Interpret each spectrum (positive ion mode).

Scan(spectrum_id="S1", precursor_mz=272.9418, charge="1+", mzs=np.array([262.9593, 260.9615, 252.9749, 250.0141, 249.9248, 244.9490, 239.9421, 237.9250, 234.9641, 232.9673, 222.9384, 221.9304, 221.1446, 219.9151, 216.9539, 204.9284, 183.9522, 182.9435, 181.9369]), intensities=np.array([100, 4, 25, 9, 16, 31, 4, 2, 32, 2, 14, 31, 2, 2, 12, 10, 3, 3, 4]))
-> Reads as inorganic or metal-containing ion. RT 31 s.

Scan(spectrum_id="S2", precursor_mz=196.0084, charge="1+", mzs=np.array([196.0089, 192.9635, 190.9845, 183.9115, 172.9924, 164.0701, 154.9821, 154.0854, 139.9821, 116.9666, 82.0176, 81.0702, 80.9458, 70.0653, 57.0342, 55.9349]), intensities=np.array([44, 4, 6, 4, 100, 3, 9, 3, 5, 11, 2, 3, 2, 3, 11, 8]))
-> Reads as inorganic or metal-containing ion. RT 21 s.

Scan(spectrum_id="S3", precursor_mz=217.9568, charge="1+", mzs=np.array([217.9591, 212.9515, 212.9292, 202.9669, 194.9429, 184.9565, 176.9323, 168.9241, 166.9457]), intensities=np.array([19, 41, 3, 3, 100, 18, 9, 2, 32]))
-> Reads as inorganic or metal-containing ion. RT 20 s.

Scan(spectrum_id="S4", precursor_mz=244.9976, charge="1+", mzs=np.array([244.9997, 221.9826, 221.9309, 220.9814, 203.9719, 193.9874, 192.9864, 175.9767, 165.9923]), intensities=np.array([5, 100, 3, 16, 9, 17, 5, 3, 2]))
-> Reads as inorganic or metal-containing ion. RT 32 s.

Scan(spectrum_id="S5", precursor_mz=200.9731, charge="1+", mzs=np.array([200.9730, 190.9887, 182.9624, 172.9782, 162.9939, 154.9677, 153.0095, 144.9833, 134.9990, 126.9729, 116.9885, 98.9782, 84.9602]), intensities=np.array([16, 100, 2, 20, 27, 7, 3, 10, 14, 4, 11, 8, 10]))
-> Likely calcium adduct ion: CaC8H3NO3+. RT 32 s.

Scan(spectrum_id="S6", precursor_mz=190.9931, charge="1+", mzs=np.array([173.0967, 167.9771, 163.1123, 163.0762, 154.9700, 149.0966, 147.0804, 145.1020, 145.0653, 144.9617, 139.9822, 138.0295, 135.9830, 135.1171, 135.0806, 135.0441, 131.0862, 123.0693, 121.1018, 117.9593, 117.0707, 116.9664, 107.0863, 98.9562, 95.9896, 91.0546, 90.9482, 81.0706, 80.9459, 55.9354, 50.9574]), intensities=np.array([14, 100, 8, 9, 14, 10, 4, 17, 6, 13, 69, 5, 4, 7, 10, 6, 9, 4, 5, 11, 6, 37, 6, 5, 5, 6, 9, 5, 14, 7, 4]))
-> Reads as inorganic or metal-containing ion. RT 21 s.

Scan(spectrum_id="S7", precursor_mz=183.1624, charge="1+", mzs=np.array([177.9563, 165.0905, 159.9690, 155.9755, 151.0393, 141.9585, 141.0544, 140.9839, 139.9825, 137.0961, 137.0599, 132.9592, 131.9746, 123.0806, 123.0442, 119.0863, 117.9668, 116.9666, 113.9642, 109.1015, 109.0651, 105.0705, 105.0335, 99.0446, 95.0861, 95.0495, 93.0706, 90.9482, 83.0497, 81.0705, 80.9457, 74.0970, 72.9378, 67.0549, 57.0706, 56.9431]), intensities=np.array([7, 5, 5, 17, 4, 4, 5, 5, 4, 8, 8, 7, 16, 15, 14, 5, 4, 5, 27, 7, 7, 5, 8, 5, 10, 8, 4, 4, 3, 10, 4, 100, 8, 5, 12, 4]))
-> Small ions: 109.1015 C8H13+, 74.0970 C4H12N+. RT 27 s.

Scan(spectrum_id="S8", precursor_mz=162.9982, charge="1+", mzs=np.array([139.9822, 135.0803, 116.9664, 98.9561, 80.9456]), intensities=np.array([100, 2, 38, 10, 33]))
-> Reads as inorganic or metal-containing ion. RT 25 s.

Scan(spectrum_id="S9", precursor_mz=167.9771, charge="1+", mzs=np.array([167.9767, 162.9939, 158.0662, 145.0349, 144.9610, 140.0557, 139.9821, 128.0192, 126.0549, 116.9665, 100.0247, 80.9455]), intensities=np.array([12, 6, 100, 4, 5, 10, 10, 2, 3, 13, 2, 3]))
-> Reads as inorganic or metal-containing ion. This scan alone may not settle the call. RT 31 s.

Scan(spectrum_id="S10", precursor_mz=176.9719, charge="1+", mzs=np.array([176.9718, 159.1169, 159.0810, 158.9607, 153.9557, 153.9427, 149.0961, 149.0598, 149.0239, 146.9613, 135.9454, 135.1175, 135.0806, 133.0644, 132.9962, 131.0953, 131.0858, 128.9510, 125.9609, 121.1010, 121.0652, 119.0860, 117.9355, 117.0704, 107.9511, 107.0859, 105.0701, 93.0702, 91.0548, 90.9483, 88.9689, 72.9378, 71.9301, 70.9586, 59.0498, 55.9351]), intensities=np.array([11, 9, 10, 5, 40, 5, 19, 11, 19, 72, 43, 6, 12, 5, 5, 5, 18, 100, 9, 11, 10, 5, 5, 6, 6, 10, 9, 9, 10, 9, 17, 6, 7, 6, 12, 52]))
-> Reads as inorganic or metal-containing ion. RT 24 s.

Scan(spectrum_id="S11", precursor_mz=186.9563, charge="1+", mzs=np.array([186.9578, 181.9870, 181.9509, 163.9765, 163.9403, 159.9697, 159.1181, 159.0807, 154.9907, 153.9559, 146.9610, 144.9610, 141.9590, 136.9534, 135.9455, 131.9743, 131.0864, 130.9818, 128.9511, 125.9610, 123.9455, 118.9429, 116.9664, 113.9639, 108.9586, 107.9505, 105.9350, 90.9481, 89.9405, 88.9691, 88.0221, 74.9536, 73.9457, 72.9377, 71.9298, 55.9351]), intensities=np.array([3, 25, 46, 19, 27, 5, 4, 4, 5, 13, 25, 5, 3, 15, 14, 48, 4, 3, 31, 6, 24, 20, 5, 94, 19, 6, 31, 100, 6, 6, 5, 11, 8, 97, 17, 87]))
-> Reads as inorganic or metal-containing ion. RT 22 s.

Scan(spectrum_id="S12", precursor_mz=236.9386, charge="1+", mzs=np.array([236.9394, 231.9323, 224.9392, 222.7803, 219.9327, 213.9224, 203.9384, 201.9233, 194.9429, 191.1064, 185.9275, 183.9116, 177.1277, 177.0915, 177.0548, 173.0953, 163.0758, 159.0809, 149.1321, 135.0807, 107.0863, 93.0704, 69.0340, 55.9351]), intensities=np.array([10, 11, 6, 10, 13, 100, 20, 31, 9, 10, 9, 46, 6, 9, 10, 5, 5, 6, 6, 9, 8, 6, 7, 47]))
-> Reads as inorganic or metal-containing ion. RT 21 s.

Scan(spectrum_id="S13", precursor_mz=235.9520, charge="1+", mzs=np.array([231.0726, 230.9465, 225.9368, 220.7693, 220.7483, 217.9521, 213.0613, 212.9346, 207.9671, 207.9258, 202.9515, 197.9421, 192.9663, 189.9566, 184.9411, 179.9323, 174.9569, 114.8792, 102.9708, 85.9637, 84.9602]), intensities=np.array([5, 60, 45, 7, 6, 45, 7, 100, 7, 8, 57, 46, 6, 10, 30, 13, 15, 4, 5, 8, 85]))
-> Reads as inorganic or metal-containing ion. RT 31 s.

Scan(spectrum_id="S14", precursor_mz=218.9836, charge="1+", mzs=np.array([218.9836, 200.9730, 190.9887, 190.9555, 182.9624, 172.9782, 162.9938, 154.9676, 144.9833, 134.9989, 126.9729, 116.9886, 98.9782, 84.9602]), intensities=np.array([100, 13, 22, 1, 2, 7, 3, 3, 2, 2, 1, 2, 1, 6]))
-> Tentative composition C7H4N2NaO3S+. This spectrum alone may not be enough to confirm it. RT 32 s.
Annotated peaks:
  134.9989 C4H4N2NaS+
  162.9938 C5H4N2NaOS+
  190.9887 C6H4N2NaO2S+
  218.9836 precursor

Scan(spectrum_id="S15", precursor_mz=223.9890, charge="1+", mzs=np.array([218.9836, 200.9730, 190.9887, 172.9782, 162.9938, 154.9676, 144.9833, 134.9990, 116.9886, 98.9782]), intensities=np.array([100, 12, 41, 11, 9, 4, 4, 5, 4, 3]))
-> Reads as metal adduct ion. RT 32 s.

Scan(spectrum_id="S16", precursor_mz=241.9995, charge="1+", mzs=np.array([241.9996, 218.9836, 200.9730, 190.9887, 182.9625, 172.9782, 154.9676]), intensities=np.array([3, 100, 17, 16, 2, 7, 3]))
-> Reads as inorganic or metal-containing ion. RT 32 s.

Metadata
Source given for the study: environmental samples
Acquired on: Q Exactive HF
Preparation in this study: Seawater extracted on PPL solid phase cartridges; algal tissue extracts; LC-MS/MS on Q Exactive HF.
Extract: PPL solid phase extraction
Material: seawater dissolved organic matter
Water position: Benthos
Setting: kelp forest site 1
Data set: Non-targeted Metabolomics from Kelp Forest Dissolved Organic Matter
